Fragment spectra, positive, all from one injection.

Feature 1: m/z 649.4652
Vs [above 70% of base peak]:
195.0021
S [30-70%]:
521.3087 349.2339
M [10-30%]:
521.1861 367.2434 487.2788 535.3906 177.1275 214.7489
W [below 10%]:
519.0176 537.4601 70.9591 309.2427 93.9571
Tentative composition C36H66NaO8+. Another ion of the same compound would help confirm this. It comes off at 8.4 min.

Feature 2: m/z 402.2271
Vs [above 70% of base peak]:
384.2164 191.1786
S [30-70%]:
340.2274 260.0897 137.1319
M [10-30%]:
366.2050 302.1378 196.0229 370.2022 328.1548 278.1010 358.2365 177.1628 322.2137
Neutral losses: 2 H2O to 366.2050, CO2 to 358.2365. Fragments with one fitting formula: 137.1319 C10H17+. No confident formula. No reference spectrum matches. It comes off at 8.8 min.

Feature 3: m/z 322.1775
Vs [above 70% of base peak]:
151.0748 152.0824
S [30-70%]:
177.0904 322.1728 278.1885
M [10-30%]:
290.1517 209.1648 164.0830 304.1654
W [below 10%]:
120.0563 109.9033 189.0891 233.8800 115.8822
Neutral losses: H2O to 304.1654. Fragments with one fitting formula: 151.0748 C9H11O2+. Candidate ion formulas, none certain: C14H29NO5P+ 0.22. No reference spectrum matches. It comes off at 9.3 min.

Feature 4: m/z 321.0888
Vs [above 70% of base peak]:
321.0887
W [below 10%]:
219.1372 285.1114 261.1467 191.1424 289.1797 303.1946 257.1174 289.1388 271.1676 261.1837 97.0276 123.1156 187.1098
Neutral losses: HCl to 285.1114. Fragments with one fitting formula: 97.0276 C5H5O2+. No confident formula. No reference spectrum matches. It comes off at 9.2 min.

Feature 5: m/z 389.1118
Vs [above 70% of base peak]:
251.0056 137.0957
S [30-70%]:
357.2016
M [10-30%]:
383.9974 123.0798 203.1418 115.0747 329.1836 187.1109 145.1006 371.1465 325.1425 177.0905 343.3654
Fragments with one fitting formula: 145.1006 C11H13+, 137.0957 C9H13O+, 123.0798 C8H11O+, 115.0747 C6H11O2+. No confident formula. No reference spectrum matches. It comes off at 9.7 min.

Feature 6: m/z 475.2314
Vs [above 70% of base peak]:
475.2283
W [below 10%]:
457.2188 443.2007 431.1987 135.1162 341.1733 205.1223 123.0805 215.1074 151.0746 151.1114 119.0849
Tentative composition C26H35O8+. This scan alone may not settle the call. It comes off at 7.4 min.
Assigned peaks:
- m/z 119.0849 C9H11+
- m/z 123.0805 C8H11O+
- m/z 135.1162 C10H15+
- m/z 151.0746 C9H11O2+
- m/z 151.1114 C10H15O+
- m/z 205.1223 C13H17O2+
- m/z 341.1733 C21H25O4+ loss of C5H10O4
- m/z 457.2188 C26H33O7+ loss of H2O
- m/z 475.2283 C26H35O8+ (precursor)

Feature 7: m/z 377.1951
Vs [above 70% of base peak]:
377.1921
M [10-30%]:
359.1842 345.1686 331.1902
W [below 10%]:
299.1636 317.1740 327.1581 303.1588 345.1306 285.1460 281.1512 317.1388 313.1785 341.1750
Ion C21H29O6+, likely [M+H]+ of C21H28O6; structure open. It comes off at 7.5 min.
Assigned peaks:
- m/z 299.1636 C19H23O3+ loss of C2H6O3
- m/z 313.1785 C20H25O3+ loss of CH2O2 + H2O
- m/z 317.1740 C19H25O4+ loss of C2H4O2
- m/z 327.1581 C20H23O4+ loss of CH6O2
- m/z 345.1686 C20H25O5+ loss of CH4O
- m/z 359.1842 C21H27O5+ loss of H2O
- m/z 377.1921 C21H29O6+ (precursor)
Chance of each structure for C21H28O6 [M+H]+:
- picrasin B, COC1=C(C)C2CC(=O)OC3CC4C(C)CC(O)C(=O)C4(C)C(C1=O)C32C 12%
- 12alpha-Hydroxy-13,18-dehydroparain, C=C1C(O)C(O)C2C3(C)C(=O)C(OC)=CC(C)C3CC3OC(=O)CC1C32C 8%
- none of these 80%

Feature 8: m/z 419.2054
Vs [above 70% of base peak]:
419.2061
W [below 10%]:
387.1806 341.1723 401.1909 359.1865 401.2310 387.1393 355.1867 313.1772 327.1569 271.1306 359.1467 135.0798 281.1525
Tentative composition C23H31O7+. It comes off at 7.6 min.
Assigned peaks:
- m/z 135.0798 C9H11O+
- m/z 271.1306 C17H19O3+ loss of C6H12O4
- m/z 281.1525 C19H21O2+ loss of C4H10O5
- m/z 327.1569 C20H23O4+ loss of C3H8O3
- m/z 341.1723 C21H25O4+ loss of C2H6O3
- m/z 359.1467 C20H23O6+ loss of C3H8O
- m/z 419.2061 C23H31O7+ (precursor)
Chance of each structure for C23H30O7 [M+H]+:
- Picrasin B acetate, COC1=C(C)C2CC(=O)OC3CC4C(C)CC(OC(C)=O)C(=O)C4(C)C(C1=O)C32C 14%
- none of these 86%

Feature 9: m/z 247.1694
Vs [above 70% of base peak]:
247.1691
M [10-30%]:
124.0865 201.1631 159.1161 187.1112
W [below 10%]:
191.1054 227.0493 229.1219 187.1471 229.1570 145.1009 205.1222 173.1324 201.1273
The ion is C16H23O2+. It comes off at 9.4 min.
Assigned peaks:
- m/z 145.1009 C11H13+ loss of C5H10O2
- m/z 159.1161 C12H15+ loss of C4H8O2
- m/z 173.1324 C13H17+ loss of C3H6O2
- m/z 187.1112 C13H15O+ loss of C3H8O
- m/z 187.1471 C14H19+ loss of C2H4O2
- m/z 191.1054 C12H15O2+ loss of C4H8
- m/z 201.1273 C14H17O+ loss of C2H6O
- m/z 201.1631 C15H21+ loss of CH2O2
- m/z 205.1222 C13H17O2+ loss of C3H6
- m/z 229.1570 C16H21O+ loss of H2O
- m/z 247.1691 C16H23O2+ (precursor)

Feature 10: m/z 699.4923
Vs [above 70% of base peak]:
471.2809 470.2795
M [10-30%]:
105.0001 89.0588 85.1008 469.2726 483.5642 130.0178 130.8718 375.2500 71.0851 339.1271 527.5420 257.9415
Fragments with one fitting formula: 89.0588 C4H9O2+, 85.1008 C6H13+, 71.0851 C5H11+. No confident formula. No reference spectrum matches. It comes off at 12.2 min.

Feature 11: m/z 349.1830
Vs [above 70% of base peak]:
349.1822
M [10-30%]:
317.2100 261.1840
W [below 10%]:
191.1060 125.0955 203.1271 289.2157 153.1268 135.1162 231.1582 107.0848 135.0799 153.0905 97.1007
The ion is C14H30NaO8+. Another ion of the same compound would help confirm this. It comes off at 10.6 min.

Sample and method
Source given for the study: environmental samples
MS platform: LTQ Orbitrap Elite
Study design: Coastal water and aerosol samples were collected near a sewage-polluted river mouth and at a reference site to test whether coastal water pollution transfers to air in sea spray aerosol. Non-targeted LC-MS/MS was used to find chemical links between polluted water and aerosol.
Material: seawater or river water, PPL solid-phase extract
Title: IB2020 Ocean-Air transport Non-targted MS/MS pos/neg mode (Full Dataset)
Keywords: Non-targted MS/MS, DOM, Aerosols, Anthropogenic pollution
